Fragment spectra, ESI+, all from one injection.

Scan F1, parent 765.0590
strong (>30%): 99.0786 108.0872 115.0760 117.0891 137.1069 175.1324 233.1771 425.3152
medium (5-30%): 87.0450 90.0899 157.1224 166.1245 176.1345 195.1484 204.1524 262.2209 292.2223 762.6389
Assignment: By mass alone: 157.1224 C9H17O2+, 115.0760 C6H11O2+. RT = 8.5 min

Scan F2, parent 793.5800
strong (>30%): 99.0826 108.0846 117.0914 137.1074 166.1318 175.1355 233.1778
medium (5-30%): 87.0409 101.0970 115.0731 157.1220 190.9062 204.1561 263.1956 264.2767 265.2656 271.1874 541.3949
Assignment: By mass alone: 137.1074 C8H13N2+, 117.0914 C6H13O2+. RT = 8.7 min

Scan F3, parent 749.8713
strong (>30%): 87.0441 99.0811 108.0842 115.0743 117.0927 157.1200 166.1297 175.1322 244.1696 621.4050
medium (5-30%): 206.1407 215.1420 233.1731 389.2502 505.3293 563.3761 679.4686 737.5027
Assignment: By mass alone: 99.0811 C6H11O+, 87.0441 C4H7O2+. RT = 9.0 min

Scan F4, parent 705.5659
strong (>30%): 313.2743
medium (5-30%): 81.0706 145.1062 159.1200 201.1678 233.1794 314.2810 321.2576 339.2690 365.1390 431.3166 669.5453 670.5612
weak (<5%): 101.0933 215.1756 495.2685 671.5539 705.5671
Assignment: Losses from the precursor: 2 H2O to 669.5453. By mass alone: 81.0706 C6H9+. RT = 9.1 min

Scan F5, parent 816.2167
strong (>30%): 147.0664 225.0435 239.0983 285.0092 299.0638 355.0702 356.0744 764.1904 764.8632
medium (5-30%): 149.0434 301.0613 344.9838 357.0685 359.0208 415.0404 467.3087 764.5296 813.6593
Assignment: Unassigned. RT = 9.4 min

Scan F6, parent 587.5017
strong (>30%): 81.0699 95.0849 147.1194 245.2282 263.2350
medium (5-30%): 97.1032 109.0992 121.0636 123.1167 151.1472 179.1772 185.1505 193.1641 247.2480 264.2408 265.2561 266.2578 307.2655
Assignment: Tentative composition C36H68NaO4+. This ion alone may not settle the call. RT = 9.5 min

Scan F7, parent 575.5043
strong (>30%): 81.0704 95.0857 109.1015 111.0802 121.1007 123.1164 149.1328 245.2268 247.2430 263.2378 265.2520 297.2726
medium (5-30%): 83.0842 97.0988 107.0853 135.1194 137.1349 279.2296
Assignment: Tentative composition C37H67O4+. Estimated probability 0.58. RT = 9.8 min.
Assigned peaks: 81.0704 = C6H9+; 95.0857 = C7H11+; 107.0853 = C8H11+; 109.1015 = C8H13+; 111.0802 = C7H11O+; 121.1007 = C9H13+; 123.1164 = C9H15+; 149.1328 = C11H17+; 245.2268 = C18H29+; 247.2430 = C18H31+; 263.2378 = C18H31O+

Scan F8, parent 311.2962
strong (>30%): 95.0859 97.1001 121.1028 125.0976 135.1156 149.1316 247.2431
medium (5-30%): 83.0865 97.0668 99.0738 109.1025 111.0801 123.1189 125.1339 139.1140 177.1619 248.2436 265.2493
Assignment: Ion C20H39O2+, likely [M+H]+ of C20H38O2; structure open. RT = 9.9 min

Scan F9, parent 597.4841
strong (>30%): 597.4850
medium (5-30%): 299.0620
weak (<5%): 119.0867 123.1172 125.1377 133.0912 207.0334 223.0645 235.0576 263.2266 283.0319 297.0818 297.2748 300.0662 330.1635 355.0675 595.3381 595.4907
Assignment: By mass alone: 123.1172 C9H15+. RT = 9.9 min

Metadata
Species: Homo sapiens
Acquired on: maXis
Preparation in this study: Stool extracted with 90% ethanol, diluted 2x, injected in 50% methanol; C18 reversed-phase UHPLC, Bruker maXis Impact QTOF, positive mode LC-MS/MS.
This injection: cesarean delivery: No; extract: 90% ethanol; material: stool; treatment: antibiotic use: <1 week; clinical group: rotavirus vaccine non-responder
Study: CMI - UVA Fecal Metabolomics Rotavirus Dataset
